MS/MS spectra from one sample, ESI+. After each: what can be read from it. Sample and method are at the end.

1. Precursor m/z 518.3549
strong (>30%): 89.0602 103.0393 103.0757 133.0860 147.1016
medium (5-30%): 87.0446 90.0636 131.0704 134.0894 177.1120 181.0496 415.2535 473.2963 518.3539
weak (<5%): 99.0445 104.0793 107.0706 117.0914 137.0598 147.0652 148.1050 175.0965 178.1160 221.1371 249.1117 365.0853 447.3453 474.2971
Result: Best ion formula, uncertain: C23H52NO11+. This scan alone may not settle the call. Retention time: 2.5 min.
Fragment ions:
518.3539: precursor
473.2963: C21H45O11+
415.2535: C18H39O10+
181.0496: C9H9O4+
177.1120: C8H17O4+
175.0965: C8H15O4+
147.1016: C7H15O3+
131.0704: C6H11O3+
103.0757: C5H11O2+
103.0393: C4H7O3+
89.0602: C4H9O2+
87.0446: C4H7O2+

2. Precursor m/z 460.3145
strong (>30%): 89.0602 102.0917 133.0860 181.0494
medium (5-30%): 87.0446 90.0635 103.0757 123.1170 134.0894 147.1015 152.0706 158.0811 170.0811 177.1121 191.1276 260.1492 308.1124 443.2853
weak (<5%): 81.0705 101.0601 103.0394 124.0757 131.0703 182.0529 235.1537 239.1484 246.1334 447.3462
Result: By mass alone: 123.1170 C9H15+, 103.0757 C5H11O2+, 102.0917 C5H12NO+, 89.0602 C4H9O2+, 87.0446 C4H7O2+. Retention time: 2.6 min.

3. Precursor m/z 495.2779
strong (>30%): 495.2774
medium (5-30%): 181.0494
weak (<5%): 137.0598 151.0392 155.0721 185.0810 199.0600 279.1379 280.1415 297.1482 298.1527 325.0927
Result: Tentatively COCCOCCOCCOCCOCCOCCOCCOCCOCCOCCO (C21H44O11, [M+Na]+). Another ion of the same compound would help confirm this. Retention time: 2.6 min.
Fragment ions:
495.2774: precursor
199.0600: C9H11O5+
185.0810: C9H13O4+
181.0494: C9H9O4+
151.0392: C8H7O3+
137.0598: C8H9O2+

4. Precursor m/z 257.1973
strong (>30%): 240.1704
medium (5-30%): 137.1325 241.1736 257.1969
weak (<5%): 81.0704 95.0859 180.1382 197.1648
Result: Tentatively [3-[(carbamoylamino)methyl]-3,5,5-trimethylcyclohexyl]urea, CC1(C)CC(NC(N)=O)CC(C)(CNC(N)=O)C1 (C12H24N4O2, [M+H]+). Retention time: 2.6 min.
Possible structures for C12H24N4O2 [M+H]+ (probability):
[3-[(carbamoylamino)methyl]-3,5,5-trimethylcyclohexyl]urea, CC1(C)CC(NC(N)=O)CC(C)(CNC(N)=O)C1 (0.68)
not listed (0.32)
Fragment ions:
257.1969: precursor
240.1704: C12H22N3O2+
137.1325: C10H17+

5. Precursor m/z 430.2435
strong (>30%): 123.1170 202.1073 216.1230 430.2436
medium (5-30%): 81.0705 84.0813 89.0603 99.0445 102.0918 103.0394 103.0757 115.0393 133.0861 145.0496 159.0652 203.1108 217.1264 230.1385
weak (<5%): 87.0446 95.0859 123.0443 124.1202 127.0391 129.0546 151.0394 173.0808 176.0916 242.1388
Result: Likely formula C21H35NO8 ([M+H]+, ion C21H36NO8+). Retention time: 2.6 min.
Possible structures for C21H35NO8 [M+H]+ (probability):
COC(=O)CCC(=O)OCCN1C(C)(C)CC(OC(=O)CCC(=O)OC)CC1(C)C (0.49)
CC1(C)CC(OC(=O)CCCC(=O)O)CC(C)(C)N1CCOC(=O)CCCC(=O)O (in silico) (0.03)
not listed (0.48)
Fragment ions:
430.2436: precursor
242.1388: C12H20NO4+
230.1385: C11H20NO4+
216.1230: C10H18NO4+
202.1073: C9H16NO4+
176.0916: C7H14NO4+
173.0808: C8H13O4+
159.0652: C7H11O4+
145.0496: C6H9O4+
127.0391: C6H7O3+
123.1170: C9H15+
115.0393: C5H7O3+
103.0757: C5H11O2+
103.0394: C4H7O3+
102.0918: C5H12NO+
99.0445: C5H7O2+
89.0603: C4H9O2+
87.0446: C4H7O2+
84.0813: C5H10N+
81.0705: C6H9+

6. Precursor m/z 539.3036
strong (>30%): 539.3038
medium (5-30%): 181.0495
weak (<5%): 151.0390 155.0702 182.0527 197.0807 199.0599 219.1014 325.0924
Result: Tentatively COCCOCCOCCOCCOCCOCCOCCOCCOCCOCCOCCO (C23H48O12, [M+Na]+). Another ion of the same compound would help confirm this. Retention time: 2.6 min.
Fragment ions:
539.3038: precursor
219.1014: C13H15O3+
199.0599: C9H11O5+
197.0807: C10H13O4+
181.0495: C9H9O4+
155.0702: C8H11O3+
151.0390: C8H7O3+

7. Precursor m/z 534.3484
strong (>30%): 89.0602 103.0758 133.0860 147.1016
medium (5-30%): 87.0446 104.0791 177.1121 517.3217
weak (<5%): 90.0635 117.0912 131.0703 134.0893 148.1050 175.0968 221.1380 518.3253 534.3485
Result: [M+NH4]+ of C23H48O12, probably COCCOCCOCCOCCOCCOCCOCCOCCOCCOCCOCCO. Retention time: 2.6 min.
Possible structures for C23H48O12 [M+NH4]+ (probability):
COCCOCCOCCOCCOCCOCCOCCOCCOCCOCCOCCO (0.77)
not listed (0.23)
Fragment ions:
534.3485: precursor
517.3217: C23H49O12+
177.1121: C8H17O4+
147.1016: C7H15O3+ (piece *CCOCCOCCOC)
117.0912: C6H13O2+
103.0758: C5H11O2+ (piece *CCOCCOC)
89.0602: C4H9O2+
87.0446: C4H7O2+

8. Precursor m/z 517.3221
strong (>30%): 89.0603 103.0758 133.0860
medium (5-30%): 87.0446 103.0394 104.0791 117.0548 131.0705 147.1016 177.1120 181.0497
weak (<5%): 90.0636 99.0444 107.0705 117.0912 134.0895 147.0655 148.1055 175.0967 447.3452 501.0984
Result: Tentatively COCCOCCOCCOCCOCCOCCOCCOCCOCCOCCOCCO (C23H48O12, [M+H]+). Class: Organooxygen compounds. Retention time: 2.6 min.
Possible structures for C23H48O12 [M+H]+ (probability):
COCCOCCOCCOCCOCCOCCOCCOCCOCCOCCOCCO (0.69)
not listed (0.31)
Fragment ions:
181.0497: C9H9O4+
177.1120: C8H17O4+
147.1016: C7H15O3+
131.0705: C6H11O3+
117.0912: C6H13O2+
117.0548: C5H9O3+
103.0758: C5H11O2+
103.0394: C4H7O3+
89.0603: C4H9O2+
87.0446: C4H7O2+

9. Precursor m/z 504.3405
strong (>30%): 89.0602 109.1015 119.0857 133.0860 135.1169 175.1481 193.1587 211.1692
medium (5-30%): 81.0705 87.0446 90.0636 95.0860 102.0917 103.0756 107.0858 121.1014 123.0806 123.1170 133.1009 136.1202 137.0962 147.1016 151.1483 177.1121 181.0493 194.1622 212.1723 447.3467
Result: Best ion formula, uncertain: C22H50NO11+. This scan alone may not settle the call. Retention time: 2.7 min.
Fragment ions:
211.1692: C13H23O2+
193.1587: C13H21O+
181.0493: C9H9O4+
177.1121: C8H17O4+
175.1481: C13H19+
151.1483: C11H19+
147.1016: C7H15O3+
137.0962: C9H13O+
135.1169: C10H15+
123.1170: C9H15+
121.1014: C9H13+
119.0857: C9H11+
109.1015: C8H13+
107.0858: C8H11+
103.0756: C5H11O2+
95.0860: C7H11+
89.0602: C4H9O2+
87.0446: C4H7O2+
81.0705: C6H9+

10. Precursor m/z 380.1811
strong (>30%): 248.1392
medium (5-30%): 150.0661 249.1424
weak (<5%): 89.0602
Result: [M+H]+ of C18H25N3O6, probably CCCCCC(=O)Cc1cnc2ccn(C3OC(CO)C(O)C3O)c(=O)n12. Retention time: 2.8 min.
Possible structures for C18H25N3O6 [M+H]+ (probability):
CCCCCC(=O)Cc1cnc2ccn(C3OC(CO)C(O)C3O)c(=O)n12 (0.76)
not listed (0.24)
Fragment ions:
248.1392: C13H18N3O2+ (piece *n1ccc2ncc(CC(=O)CCCCC)n2c1=O)
150.0661: C7H8N3O+

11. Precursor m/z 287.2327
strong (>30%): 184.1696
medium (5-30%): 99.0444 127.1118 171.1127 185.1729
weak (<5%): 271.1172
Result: [M+H]+ of C15H30N2O3, probably carboxymethyl-dimethyl-[3-(octanoylamino)propyl]azanium, CCCCCCCC(=O)NCCC[N+](C)(C)CC(=O)[O-]. Retention time: 2.9 min.
Possible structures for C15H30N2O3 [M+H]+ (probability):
carboxymethyl-dimethyl-[3-(octanoylamino)propyl]azanium, CCCCCCCC(=O)NCCC[N+](C)(C)CC(=O)[O-] (0.80)
not listed (0.20)
Fragment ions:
184.1696: C11H22NO+ (piece *CCCNC(=O)CCCCCCC)
171.1127: C8H15N2O2+
127.1118: C8H15O+ (piece *C(=O)CCCCCCC)
99.0444: C5H7O2+

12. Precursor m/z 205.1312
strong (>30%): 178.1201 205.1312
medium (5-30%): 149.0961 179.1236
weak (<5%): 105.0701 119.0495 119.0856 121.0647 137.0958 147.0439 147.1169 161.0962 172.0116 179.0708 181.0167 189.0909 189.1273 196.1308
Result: Best ion formula, uncertain: C10H18N2NaO+. Retention time: 2.9 min.
Fragment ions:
205.1312: precursor
178.1201: C9H17NNaO+
149.0961: C10H13O+

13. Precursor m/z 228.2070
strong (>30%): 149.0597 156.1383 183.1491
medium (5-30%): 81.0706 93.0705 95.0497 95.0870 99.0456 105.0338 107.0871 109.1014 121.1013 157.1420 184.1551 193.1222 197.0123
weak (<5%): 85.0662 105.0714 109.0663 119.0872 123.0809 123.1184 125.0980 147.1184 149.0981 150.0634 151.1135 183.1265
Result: Best ion formula, uncertain: C12H26N3O+. This scan alone may not settle the call. Retention time: 2.9 min.
Fragment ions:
183.1491: C10H19N2O+
156.1383: C9H18NO+
121.1013: C9H13+
109.1014: C8H13+
105.0338: C7H5O+
95.0497: C6H7O+
93.0705: C7H9+
81.0706: C6H9+

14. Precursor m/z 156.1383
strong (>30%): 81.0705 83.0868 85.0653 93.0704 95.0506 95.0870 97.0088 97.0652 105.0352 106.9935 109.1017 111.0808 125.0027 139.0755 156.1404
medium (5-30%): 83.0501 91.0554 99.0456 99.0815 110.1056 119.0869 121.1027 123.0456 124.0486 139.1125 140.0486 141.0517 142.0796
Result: The ion is C9H18NO+. Retention time: 3.0 min.

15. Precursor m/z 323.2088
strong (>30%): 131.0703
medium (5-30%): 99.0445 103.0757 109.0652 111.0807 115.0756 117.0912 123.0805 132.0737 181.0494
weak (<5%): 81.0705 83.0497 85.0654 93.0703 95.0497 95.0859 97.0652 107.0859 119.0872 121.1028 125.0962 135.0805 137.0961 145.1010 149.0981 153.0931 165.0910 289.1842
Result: By mass alone: 117.0912 C6H13O2+, 115.0756 C6H11O2+, 111.0807 C7H11O+, 109.0652 C7H9O+, 103.0757 C5H11O2+, 99.0445 C5H7O2+. Retention time: 3.0 min.

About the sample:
Listed for the study as a whole: Homo sapiens, environmental samples
Acquired on: Orbitrap (Q-Exactive)
Study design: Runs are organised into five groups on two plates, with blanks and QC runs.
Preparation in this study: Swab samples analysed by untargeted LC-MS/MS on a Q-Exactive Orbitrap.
Material: swab
